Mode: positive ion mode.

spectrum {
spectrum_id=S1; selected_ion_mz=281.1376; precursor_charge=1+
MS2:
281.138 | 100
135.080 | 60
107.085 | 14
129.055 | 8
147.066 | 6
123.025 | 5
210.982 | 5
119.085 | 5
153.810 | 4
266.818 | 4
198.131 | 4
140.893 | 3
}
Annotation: Ion formula C15H21O5+; adduct and structure open. A better scan would help confirm this. (p = 0.97). Observed at 170 s. Collision energy 25.
Assigned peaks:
107.085 C8H11+
119.085 C9H11+
129.055 C6H9O3+
135.080 C9H11O+
281.138 C15H21O5+ (precursor)

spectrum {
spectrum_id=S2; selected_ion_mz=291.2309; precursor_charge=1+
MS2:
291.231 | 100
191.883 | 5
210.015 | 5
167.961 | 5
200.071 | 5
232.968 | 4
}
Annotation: Tentative composition C19H31O2+. A better scan would help confirm this. Observed at 836 s. Collision energy 25.

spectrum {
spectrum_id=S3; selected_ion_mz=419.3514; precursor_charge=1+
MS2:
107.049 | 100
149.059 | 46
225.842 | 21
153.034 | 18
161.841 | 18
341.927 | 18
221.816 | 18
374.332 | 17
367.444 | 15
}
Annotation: Tentative composition C27H47O3+. (p = 0.62). Observed at 1298 s. Collision energy 25.
Assigned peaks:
107.049 C7H7O+
149.059 C9H9O2+
Possible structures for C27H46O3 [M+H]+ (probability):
octadecyl 3-(4-hydroxyphenyl)propanoate, CCCCCCCCCCCCCCCCCCOC(=O)CCc1ccc(O)cc1, p=0.20
3-(4-octadecoxyphenyl)propanoic acid, CCCCCCCCCCCCCCCCCCOc1ccc(CCC(=O)O)cc1, p=0.06
21-(4-hydroxyphenyl)henicosanoic acid, O=C(O)CCCCCCCCCCCCCCCCCCCCc1ccc(O)cc1, p=0.06
3-(4-hydroxyphenyl)propyl octadecanoate, CCCCCCCCCCCCCCCCCC(=O)OCCCc1ccc(O)cc1, p=0.04
not listed, p=0.64

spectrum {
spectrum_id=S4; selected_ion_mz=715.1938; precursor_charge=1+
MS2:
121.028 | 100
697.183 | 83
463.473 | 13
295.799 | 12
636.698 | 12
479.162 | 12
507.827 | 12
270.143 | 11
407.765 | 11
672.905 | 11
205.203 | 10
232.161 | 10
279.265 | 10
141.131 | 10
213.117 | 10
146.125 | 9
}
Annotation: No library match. No formula scored well. Observed at 1397 s. Collision energy 25.

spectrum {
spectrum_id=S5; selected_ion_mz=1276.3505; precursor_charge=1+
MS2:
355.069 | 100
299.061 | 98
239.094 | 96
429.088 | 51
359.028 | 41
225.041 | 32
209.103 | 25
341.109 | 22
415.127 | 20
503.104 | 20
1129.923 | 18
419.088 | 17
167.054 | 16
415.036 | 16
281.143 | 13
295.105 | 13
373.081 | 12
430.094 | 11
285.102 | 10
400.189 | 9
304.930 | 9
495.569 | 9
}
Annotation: Likely siloxane background ion. (p = 0.95). Observed at 1561 s. Collision energy 25.

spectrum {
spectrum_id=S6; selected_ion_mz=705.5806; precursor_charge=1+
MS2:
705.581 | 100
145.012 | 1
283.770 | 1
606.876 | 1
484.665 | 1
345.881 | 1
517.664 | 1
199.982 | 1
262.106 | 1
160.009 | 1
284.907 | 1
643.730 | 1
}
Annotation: Tentative composition C42H82NaO4S+. Another ion of the same compound would help confirm this. Observed at 1586 s. Collision energy 25.

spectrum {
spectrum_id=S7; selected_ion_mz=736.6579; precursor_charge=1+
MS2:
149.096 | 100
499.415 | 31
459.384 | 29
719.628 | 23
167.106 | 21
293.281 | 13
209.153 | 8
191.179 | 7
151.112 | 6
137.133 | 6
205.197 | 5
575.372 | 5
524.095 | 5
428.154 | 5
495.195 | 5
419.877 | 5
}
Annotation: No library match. No formula scored well. Precursor loses NH3 to 719.628. Observed at 1639 s. Collision energy 25.

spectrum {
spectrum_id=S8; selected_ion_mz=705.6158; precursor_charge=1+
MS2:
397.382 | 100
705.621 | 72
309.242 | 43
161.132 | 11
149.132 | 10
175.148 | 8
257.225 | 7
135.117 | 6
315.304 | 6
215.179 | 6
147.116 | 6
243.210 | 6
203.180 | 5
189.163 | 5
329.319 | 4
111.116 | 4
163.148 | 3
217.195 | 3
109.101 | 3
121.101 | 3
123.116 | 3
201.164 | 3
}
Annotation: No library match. No formula scored well. Observed at 1647 s. Collision energy 25.

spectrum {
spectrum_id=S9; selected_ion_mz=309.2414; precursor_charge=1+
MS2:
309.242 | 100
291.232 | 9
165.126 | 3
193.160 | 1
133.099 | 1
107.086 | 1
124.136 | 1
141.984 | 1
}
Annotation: Tentative composition C19H33O3+. Observed at 1648 s. Collision energy 25.

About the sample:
Organism: Hevea guianensis
Mass spectrometer: Thermo LTQ XL
Method: positive mode, reversed phase C18
Material: latex
Run details: chromatography: Reversed phase; CERI L-column3 C18 Metal-Free column (100 x 2mm, 2µm)
Study: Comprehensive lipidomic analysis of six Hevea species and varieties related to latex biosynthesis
